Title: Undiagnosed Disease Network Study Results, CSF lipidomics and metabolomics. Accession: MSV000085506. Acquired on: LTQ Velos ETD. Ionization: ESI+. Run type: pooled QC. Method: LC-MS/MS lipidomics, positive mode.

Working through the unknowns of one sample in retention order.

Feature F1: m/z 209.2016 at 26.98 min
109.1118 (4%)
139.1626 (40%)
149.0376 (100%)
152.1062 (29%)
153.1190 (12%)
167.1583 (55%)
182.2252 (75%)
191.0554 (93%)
Best ion formula, uncertain: C13H25N2+. A better scan would help confirm this. Much of the strong signal is not assigned to this ion.

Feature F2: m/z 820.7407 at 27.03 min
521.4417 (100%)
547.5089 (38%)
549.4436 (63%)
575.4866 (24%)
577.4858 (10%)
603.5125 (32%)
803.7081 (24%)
The ion is C51H98NO6+. A better scan would help confirm this.

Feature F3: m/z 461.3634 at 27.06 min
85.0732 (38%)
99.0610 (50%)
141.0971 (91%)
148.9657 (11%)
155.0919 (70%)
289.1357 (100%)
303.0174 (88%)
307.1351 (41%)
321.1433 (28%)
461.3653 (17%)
Best ion formula, uncertain: C29H49O4+. Another ion of the same compound would help confirm this. Much of the strong signal is not assigned to this ion.

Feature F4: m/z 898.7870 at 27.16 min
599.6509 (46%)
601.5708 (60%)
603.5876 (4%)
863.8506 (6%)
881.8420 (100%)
The ion is C57H104NO6+. A better scan would help confirm this.

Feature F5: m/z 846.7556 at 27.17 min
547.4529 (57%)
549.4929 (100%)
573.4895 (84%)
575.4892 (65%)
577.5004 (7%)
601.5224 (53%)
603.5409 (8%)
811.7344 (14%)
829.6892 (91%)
The ion is C53H100NO6+.

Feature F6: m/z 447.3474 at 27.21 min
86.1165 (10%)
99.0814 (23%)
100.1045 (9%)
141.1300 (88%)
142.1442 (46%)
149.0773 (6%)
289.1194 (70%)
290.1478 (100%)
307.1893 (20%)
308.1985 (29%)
Best ion formula, uncertain: C28H47O4+. A better scan would help confirm this. Much of the strong signal is not assigned to this ion.

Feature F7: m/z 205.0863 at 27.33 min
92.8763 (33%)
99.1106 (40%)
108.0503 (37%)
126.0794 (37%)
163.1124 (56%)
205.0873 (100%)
Best ion formula, uncertain: C12H13O3+.

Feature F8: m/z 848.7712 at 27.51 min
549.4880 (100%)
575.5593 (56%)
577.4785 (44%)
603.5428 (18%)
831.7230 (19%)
Likely formula C53H98O6 ([M+NH4]+, ion C53H102NO6+).

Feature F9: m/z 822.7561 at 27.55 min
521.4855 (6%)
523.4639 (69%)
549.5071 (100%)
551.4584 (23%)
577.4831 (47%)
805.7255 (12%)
Best ion formula, uncertain: C51H100NO6+.

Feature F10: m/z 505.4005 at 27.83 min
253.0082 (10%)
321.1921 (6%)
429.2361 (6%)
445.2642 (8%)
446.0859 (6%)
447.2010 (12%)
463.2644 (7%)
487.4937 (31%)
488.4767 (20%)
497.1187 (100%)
Best ion formula, uncertain: C30H53N2O4+. A better scan would help confirm this. Much of the strong signal is not assigned to this ion.

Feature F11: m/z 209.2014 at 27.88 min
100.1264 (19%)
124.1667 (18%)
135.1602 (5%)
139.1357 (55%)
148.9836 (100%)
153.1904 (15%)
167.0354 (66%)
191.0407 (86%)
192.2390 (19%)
The ion is C13H25N2+. A better scan would help confirm this. Much of the strong signal is not assigned to this ion.

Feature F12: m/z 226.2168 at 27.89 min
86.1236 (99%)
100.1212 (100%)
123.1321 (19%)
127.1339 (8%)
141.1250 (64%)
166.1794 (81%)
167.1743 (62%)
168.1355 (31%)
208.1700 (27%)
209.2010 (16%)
Best ion formula, uncertain: C14H28NO+. A better scan would help confirm this. Much of the strong signal is not assigned to this ion.

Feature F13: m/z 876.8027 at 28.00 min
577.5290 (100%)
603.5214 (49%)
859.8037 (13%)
The ion is C55H106NO6+. A better scan would help confirm this.

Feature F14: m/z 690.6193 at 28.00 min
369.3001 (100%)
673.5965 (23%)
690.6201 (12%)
Best ion formula, uncertain: C47H80NO2+.

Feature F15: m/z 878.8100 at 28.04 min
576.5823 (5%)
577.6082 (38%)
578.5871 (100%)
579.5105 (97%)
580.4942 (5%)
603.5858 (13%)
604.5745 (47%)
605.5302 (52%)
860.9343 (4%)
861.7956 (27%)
The ion is C55H106NO6+. What was isolated is the M+2 isotope of that ion.

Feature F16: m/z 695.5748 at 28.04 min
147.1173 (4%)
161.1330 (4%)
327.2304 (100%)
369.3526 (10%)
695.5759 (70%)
Probably CE 20:4, C47H76O2, as [M+Na]+. (p = 0.80).
Annotated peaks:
  147.1173 C11H15+
  161.1330 C12H17+
  327.2304 C20H32NaO2+
  369.3526 C27H45+
  695.5759 C47H76NaO2+ precursor

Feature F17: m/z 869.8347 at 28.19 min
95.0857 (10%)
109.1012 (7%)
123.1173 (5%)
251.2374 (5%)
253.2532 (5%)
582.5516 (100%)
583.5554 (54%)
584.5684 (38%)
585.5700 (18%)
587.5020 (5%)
Low-mass fragments fit 109.1012 C8H13+, 95.0857 C7H11+. No formula scored well. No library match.

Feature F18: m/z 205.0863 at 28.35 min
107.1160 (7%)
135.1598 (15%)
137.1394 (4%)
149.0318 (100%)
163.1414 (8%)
Best ion formula, uncertain: C12H13O3+. Much of the strong signal is not assigned to this ion.

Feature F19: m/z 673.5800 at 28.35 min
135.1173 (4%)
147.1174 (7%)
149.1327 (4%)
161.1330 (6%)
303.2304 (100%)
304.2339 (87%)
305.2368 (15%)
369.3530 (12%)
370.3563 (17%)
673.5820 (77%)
Low-mass fragments fit 161.1330 C12H17+, 147.1174 C11H15+. No formula scored well. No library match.

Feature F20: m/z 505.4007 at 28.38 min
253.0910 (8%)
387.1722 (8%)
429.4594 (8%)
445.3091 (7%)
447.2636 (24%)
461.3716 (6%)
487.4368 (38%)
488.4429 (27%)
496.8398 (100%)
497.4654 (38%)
Best ion formula, uncertain: C30H53N2O4+. A better scan would help confirm this. Much of the strong signal is not assigned to this ion.

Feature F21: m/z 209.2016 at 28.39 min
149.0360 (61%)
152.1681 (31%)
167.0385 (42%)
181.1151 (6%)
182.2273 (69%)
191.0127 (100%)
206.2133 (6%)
The ion is C13H25N2+. A better scan would help confirm this. Much of the strong signal is not assigned to this ion.

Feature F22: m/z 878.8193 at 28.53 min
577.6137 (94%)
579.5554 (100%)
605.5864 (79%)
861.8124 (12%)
Best ion formula, uncertain: C55H108NO6+. A better scan would help confirm this.

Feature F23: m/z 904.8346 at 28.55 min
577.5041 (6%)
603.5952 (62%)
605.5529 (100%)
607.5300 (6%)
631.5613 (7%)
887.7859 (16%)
The ion is C57H110NO6+. Class: Glycerolipids. A better scan would help confirm this. (p = 0.98).
Annotated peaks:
  605.5529 C39H73O4+
  607.5300 C38H71O5+

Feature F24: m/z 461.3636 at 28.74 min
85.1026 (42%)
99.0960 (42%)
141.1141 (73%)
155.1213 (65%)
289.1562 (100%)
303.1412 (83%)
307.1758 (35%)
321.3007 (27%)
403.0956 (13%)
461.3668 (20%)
Best ion formula, uncertain: C29H49O4+. Another ion of the same compound would help confirm this. Much of the strong signal is not assigned to this ion.

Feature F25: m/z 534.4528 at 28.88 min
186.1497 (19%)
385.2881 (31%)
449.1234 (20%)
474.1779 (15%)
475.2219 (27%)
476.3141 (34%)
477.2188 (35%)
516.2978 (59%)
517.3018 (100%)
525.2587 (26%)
Best ion formula, uncertain: C33H60NO4+. A better scan would help confirm this.

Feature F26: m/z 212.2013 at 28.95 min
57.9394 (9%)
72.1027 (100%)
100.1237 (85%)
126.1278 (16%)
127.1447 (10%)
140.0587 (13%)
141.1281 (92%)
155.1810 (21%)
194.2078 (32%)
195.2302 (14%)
Best ion formula, uncertain: C13H26NO+.

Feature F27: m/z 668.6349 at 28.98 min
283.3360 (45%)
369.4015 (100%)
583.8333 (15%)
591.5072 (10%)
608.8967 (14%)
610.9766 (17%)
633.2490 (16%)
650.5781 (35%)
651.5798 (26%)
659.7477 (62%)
The ion is C45H82NO2+. A better scan would help confirm this.

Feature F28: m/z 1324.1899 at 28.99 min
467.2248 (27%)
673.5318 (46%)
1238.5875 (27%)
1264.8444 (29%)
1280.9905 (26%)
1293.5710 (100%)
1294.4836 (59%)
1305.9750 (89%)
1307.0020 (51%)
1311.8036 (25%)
Best ion formula, uncertain: C90H156NaO4+. Another ion of the same compound would help confirm this.

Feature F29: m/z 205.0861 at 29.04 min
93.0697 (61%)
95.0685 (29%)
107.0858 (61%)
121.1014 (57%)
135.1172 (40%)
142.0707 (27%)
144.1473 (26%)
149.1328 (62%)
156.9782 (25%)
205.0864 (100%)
The ion is C12H13O3+. A better scan would help confirm this.

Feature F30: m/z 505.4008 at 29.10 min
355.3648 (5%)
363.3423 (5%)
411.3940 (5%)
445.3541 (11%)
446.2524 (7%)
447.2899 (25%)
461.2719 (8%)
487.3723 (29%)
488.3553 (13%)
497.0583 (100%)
Best ion formula, uncertain: C30H53N2O4+. A better scan would help confirm this. Much of the strong signal is not assigned to this ion.

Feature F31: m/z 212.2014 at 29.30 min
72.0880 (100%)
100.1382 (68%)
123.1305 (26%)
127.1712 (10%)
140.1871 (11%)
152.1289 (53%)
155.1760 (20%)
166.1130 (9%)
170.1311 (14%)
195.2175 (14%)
Best ion formula, uncertain: C13H26NO+. Much of the strong signal is not assigned to this ion.

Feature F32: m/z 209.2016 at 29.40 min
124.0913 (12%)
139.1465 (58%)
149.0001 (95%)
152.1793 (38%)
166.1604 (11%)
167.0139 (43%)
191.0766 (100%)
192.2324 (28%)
Reads as siloxane background ion. A better scan would help confirm this. (p = 0.85)

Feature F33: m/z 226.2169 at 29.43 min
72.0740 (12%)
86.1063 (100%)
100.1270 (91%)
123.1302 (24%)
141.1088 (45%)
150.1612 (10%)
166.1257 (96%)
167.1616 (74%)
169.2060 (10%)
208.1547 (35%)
Best ion formula, uncertain: C14H28NO+. A better scan would help confirm this. Much of the strong signal is not assigned to this ion.

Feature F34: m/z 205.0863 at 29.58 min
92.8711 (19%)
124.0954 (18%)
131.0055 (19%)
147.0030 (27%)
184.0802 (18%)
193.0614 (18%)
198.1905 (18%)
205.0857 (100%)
The ion is C12H13O3+. A better scan would help confirm this.
